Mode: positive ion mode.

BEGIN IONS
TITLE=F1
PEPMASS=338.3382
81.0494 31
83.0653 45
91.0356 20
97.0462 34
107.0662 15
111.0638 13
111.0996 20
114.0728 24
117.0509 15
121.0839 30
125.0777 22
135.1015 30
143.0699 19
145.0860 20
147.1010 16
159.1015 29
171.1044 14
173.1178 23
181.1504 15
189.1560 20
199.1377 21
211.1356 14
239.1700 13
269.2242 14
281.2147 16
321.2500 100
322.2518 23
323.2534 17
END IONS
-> Small ions: 135.1015 C6H15O3+. Retention time: 348 s.

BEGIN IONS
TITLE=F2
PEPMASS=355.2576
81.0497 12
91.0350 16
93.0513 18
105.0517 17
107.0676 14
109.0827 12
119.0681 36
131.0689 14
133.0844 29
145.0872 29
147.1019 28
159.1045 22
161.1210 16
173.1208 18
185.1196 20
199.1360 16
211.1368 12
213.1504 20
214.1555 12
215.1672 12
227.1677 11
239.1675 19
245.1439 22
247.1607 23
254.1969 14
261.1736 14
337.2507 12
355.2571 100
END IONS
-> Small ions: 147.1019 C7H15O3+. Retention time: 273 s.

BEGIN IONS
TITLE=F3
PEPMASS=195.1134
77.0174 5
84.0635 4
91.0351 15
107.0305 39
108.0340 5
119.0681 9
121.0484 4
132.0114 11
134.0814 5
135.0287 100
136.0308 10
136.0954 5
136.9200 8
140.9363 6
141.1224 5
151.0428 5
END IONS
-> Ion formula probably C10H15N2O2+. This scan alone may not settle the call. Much of the strong signal is not assigned to this ion. Retention time: 303 s.

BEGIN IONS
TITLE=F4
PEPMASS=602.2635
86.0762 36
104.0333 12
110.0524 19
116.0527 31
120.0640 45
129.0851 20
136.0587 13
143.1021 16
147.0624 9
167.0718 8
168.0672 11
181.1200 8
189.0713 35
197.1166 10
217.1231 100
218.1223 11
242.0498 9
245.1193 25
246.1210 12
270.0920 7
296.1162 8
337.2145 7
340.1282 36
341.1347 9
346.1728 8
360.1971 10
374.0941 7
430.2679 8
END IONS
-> Likely formula C29H39N5O7S ([M+H]+, ion C29H40N5O7S+). This scan alone may not settle the call. (p = 0.88). Retention time: 194 s.
Possible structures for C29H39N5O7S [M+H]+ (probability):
CSCCC(NC(=O)C1CCC(=O)N1)C(=O)N1CCCC1C(=O)NC(Cc1ccccc1)C(=O)N1CCCC1C(=O)O (in silico), p=0.18
not listed, p=0.82
Annotated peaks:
m/z 346.1728 C13H24N5O6+
m/z 341.1347 C15H21N2O7+
m/z 242.0498 C11H8N5S+
m/z 217.1231 C14H17O2+
m/z 197.1166 C11H17O3+
m/z 116.0527 C5H10NS+
m/z 104.0333 C3H6NO3+

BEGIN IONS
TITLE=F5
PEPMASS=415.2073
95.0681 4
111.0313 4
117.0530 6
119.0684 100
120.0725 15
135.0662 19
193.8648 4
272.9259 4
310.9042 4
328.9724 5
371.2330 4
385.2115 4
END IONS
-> Ion formula probably C22H32NaO6+. This scan alone may not settle the call. Retention time: 314 s.

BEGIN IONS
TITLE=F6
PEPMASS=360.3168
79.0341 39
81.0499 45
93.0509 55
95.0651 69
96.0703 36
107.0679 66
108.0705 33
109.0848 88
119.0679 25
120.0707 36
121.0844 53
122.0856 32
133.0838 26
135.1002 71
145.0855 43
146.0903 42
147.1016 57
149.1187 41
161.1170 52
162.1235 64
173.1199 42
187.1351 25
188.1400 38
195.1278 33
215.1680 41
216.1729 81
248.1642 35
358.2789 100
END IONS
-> No confident match or formula. Retention time: 353 s.

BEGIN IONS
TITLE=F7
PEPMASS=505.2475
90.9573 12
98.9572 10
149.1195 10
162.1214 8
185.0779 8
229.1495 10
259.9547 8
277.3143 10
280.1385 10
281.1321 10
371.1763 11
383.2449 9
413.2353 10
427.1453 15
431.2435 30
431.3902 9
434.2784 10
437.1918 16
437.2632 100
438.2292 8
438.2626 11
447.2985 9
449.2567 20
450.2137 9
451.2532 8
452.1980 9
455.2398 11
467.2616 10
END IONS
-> Ion formula probably C25H37N4O5S+. This scan alone may not settle the call. Much of the strong signal is not assigned to this ion. Retention time: 349 s.

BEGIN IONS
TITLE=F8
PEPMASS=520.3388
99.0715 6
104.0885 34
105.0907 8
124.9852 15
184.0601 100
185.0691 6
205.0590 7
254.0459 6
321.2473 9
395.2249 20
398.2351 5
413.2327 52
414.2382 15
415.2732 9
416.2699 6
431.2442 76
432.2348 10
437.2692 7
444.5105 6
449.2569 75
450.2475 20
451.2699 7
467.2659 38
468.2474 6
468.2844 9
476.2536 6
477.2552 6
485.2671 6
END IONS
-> The ion is C26H51NO7P+. This scan alone may not settle the call. Retention time: 348 s.

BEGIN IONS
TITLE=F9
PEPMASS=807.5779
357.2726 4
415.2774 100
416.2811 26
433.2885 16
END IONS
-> The ion is C48H80NaO8+. This scan alone may not settle the call. Much of the strong signal is not assigned to this ion. Retention time: 340 s.

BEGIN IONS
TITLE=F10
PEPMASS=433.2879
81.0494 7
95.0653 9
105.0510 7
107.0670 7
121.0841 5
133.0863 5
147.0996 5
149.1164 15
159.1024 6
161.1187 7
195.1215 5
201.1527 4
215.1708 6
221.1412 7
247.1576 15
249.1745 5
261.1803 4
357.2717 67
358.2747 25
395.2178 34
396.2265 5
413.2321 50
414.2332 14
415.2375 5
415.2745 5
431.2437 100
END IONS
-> Small ions: 159.1024 C8H15O3+, 149.1164 C7H17O3+, 133.0863 C6H13O3+. Retention time: 343 s.

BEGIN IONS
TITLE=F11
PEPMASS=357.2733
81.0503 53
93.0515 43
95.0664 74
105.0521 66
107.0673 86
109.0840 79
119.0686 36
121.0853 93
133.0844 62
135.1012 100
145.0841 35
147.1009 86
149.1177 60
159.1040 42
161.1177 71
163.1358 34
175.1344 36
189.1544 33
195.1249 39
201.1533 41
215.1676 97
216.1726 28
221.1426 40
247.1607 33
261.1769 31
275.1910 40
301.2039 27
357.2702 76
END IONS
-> Small ions: 161.1177 C8H17O3+, 149.1177 C7H17O3+, 135.1012 C6H15O3+, 121.0853 C5H13O3+. Tentative formulas, best first: C19H37N2O4+ (37% of fragment height). Retention time: 337 s.

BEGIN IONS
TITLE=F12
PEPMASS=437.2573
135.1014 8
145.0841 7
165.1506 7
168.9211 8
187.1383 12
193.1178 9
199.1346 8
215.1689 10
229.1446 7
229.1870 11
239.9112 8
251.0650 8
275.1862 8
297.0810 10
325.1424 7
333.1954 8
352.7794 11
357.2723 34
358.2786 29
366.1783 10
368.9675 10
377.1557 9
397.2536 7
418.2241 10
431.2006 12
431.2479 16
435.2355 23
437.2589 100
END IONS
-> Small ions: 135.1014 C6H15O3+. Retention time: 349 s.

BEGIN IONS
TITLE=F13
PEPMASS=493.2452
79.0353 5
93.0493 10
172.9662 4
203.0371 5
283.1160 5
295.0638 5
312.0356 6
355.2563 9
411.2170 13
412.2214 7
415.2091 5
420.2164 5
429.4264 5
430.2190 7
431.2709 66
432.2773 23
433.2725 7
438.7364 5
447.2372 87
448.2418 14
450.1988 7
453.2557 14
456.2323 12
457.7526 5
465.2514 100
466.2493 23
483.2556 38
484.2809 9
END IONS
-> Ion formula probably C27H33N4O5+. This scan alone may not settle the call. (p = 0.76). Retention time: 283 s.
Annotated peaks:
m/z 465.2514 C26H33N4O4+
m/z 447.2372 C26H31N4O3+
m/z 420.2164 C26H30NO4+
m/z 412.2214 C23H30N3O4+

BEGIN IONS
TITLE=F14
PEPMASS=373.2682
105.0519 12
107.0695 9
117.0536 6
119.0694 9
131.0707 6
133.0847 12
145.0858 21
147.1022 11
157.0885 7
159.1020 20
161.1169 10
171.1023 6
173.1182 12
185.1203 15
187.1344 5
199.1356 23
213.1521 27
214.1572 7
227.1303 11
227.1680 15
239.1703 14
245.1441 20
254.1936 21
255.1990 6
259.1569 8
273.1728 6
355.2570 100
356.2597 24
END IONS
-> Precursor loses H2O to 355.2570. Tentative formulas, best first: C19H37N2O5+ (60% of fragment height). The first would be C19H36N2O5 as [M+H]+. Under C19H37N2O5+: peaks explained: 355.2570 C19H35N2O4+, 173.1182 C9H17O3+, 171.1023 C9H15O3+, 161.1169 C8H17O3+, 159.1020 C8H15O3+, 147.1022 C7H15O3+, 145.0858 C7H13O3+, 131.0707 C6H11O3+, 119.0694 C5H11O3+, 107.0695 C4H11O3+. Retention time: 273 s.

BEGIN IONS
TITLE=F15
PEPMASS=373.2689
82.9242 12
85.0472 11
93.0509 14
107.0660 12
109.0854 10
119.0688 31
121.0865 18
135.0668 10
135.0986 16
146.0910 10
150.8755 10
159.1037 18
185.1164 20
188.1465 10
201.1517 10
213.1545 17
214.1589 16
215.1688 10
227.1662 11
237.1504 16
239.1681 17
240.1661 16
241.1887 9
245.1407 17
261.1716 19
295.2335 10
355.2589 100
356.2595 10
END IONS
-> Ion formula probably C19H37N2O5+. (p = 0.61). Retention time: 322 s.
Possible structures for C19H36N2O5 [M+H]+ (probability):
Lipoxamycin, CC(C)CCCC(=O)CCCCCCC(=O)CCN(O)C(=O)C(N)CO, p=0.40
2-amino-N-(3,10-dioxohexadecyl)-N,3-dihydroxypropanamide, CCCCCCC(=O)CCCCCCC(=O)CCN(O)C(=O)C(N)CO, p=0.09
not listed, p=0.51
Annotated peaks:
m/z 355.2589 C19H35N2O4+
m/z 261.1716 C16H23NO2+•
m/z 239.1681 C17H21N+•
m/z 227.1662 C16H21N+•
m/z 201.1517 C14H19N+•
m/z 185.1164 C10H17O3+
m/z 159.1037 C11H13N+•
m/z 121.0865 C5H13O3+

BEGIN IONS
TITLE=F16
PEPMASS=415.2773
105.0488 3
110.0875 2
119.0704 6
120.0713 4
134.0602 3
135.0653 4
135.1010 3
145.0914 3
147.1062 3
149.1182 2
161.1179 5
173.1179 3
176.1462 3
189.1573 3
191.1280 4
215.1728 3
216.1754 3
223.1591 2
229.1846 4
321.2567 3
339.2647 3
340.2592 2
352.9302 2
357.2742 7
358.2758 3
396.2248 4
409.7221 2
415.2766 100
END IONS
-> Small ions: 173.1179 C9H17O3+, 161.1179 C8H17O3+, 135.1010 C6H15O3+, 119.0704 C5H11O3+. Retention time: 338 s.

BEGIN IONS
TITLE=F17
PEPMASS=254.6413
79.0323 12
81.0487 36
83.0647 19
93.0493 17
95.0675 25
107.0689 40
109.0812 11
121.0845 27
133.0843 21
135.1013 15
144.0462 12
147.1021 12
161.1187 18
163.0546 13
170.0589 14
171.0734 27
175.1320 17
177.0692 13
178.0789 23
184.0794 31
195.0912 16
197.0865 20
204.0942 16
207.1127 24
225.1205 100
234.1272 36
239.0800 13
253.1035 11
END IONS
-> Unassigned. Retention time: 344 s.

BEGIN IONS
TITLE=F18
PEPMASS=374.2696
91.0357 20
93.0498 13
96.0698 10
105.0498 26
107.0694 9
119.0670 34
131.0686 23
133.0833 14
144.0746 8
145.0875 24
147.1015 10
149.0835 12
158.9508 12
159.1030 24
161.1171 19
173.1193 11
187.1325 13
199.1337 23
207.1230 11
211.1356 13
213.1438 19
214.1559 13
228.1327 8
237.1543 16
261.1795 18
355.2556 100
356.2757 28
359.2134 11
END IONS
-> Ion formula probably C23H36NO3+. Much of the strong signal is not assigned to this ion. Retention time: 329 s.

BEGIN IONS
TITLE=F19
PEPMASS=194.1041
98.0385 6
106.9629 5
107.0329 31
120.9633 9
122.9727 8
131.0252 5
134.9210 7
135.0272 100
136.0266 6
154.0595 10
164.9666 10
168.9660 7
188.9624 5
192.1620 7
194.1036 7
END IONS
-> Ion formula probably C8H12N5O+. This scan alone may not settle the call. Much of the strong signal is not assigned to this ion. Retention time: 214 s.

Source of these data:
Mass spectrometer: maXis
Sample metadata: method: polar C18 reverse phase, positive ESI, maXis Q-ToF; run type: medium control; time: 72 h anaerobic incubation; medium: reinforced clostridial medium with bile salts; extract: methanol; strain: Prevotella nigrescens CC14M
Data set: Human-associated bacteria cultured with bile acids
